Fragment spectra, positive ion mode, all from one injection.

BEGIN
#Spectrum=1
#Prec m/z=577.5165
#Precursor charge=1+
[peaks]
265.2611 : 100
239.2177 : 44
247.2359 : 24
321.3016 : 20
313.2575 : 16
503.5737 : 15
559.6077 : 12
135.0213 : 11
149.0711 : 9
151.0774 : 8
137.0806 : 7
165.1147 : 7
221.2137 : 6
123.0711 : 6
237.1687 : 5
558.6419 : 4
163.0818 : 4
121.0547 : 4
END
Ion formula C37H69O4+; adduct and structure open. This scan alone may not settle the call. RT = 70.3 min

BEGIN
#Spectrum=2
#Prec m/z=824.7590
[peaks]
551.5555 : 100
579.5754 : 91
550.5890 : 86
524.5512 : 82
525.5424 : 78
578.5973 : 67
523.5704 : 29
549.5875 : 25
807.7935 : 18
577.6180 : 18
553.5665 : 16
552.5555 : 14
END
Ion formula probably C51H100NO6+. What was isolated is the M+2 isotope of that ion. RT = 70.3 min

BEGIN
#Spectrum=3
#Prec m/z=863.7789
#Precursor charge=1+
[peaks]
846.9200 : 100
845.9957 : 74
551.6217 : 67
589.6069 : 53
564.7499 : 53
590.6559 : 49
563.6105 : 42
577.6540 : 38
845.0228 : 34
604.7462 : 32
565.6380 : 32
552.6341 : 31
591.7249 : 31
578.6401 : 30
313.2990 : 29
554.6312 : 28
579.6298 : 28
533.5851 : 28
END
Ion formula probably C53H103N2O6+. Another ion of the same compound would help confirm this. RT = 70.4 min

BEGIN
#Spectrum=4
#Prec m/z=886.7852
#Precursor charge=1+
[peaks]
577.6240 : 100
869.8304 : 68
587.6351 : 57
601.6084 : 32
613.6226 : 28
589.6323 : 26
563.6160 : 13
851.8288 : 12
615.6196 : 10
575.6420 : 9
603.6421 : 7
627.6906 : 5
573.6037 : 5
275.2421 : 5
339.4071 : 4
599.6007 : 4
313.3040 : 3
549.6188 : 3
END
Ion formula probably C56H104NO6+. RT = 70.4 min

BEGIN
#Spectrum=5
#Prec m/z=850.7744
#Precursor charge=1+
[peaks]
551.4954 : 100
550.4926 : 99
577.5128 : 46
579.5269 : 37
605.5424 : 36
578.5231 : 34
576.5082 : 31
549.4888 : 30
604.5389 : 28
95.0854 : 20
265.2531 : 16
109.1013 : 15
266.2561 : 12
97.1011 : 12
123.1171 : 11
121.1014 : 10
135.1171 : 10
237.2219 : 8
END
Ion formula probably C53H102NO6+. What was isolated is the M+2 isotope of that ion. RT = 70.4 min

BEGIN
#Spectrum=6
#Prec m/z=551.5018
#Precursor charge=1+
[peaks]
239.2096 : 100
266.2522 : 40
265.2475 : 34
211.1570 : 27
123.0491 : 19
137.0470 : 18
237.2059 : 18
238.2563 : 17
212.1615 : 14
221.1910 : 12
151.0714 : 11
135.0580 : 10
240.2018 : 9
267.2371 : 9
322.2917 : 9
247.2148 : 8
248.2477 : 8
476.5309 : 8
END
Ion formula C35H67O4+; adduct and structure open. This scan alone may not settle the call. Much of the strong signal is not assigned to this ion. RT = 70.4 min

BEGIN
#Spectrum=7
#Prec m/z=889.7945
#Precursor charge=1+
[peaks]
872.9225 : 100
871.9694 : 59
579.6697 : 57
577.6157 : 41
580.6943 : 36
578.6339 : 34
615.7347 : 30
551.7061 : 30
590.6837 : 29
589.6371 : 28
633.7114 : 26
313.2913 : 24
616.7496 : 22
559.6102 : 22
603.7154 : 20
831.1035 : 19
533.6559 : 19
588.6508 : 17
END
Ion formula probably C55H105N2O6+. Another ion of the same compound would help confirm this. RT = 70.4 min

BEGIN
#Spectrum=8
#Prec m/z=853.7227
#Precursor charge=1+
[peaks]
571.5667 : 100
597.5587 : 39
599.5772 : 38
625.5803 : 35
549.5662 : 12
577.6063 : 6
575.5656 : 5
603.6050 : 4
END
Likely formula C53H98O6 ([M+Na]+, ion C53H98NaO6+). Likely class: Glycerolipids. This scan alone may not settle the call. RT = 70.4 min.
Fragment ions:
625.5803 = C39H77O5+
603.6050 = C39H80NaO2+
571.5667 = C36H75O4+

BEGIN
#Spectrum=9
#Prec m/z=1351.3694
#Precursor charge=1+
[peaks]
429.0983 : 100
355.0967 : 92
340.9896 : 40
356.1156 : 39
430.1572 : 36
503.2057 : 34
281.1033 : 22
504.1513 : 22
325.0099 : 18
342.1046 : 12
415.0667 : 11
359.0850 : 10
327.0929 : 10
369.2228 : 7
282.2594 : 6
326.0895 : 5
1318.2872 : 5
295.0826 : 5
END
Likely siloxane background ion. This scan alone may not settle the call. RT = 70.5 min

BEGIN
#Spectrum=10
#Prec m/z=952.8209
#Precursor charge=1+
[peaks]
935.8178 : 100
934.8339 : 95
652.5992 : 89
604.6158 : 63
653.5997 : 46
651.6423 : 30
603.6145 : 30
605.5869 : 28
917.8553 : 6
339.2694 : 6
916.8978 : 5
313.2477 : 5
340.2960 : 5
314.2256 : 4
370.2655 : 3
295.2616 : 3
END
Ion formula probably C61H108NO6+. What was isolated is the M+2 isotope of that ion. RT = 70.5 min

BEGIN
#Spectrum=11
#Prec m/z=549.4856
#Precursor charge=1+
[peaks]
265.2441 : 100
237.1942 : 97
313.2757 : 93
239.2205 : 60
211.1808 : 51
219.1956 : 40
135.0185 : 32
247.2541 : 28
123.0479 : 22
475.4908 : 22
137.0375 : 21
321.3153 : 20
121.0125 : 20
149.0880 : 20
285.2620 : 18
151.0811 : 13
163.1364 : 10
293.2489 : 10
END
Ion formula C35H65O4+; adduct and structure open. This scan alone may not settle the call. Much of the strong signal is not assigned to this ion. RT = 70.6 min

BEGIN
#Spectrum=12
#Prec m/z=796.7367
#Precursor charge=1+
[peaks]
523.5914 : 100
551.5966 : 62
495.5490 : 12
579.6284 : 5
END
Ion formula probably C49H98NO6+. This scan alone may not settle the call. RT = 70.6 min

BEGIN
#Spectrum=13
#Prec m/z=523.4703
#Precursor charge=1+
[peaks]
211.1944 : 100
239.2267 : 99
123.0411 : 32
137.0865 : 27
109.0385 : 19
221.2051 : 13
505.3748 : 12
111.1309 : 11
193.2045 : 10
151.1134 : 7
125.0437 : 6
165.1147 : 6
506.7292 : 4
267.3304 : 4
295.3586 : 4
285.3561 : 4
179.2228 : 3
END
Ion formula C33H63O4+; adduct and structure open. This scan alone may not settle the call. Much of the strong signal is not assigned to this ion. RT = 70.6 min

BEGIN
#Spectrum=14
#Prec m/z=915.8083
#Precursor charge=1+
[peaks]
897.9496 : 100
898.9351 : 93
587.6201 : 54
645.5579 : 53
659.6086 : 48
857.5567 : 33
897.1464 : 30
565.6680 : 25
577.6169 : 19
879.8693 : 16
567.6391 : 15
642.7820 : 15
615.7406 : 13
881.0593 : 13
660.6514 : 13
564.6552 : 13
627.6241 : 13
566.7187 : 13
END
Ion formula probably C57H107N2O6+. Another ion of the same compound would help confirm this. RT = 70.6 min

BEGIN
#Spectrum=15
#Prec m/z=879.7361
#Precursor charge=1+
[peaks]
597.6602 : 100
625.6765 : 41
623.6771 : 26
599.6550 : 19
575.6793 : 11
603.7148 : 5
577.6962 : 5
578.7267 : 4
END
Ion formula C55H100NaO6+; adduct and structure open. This scan alone may not settle the call. RT = 70.6 min

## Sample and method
Source: Homo sapiens
Instrument: LTQ Orbitrap Velos
Method: lipidomics, positive mode
Treatment: MERS-CoV delta4b mutant infection
Time: 0 hours
Material: Calu-3 2B4 cells
Data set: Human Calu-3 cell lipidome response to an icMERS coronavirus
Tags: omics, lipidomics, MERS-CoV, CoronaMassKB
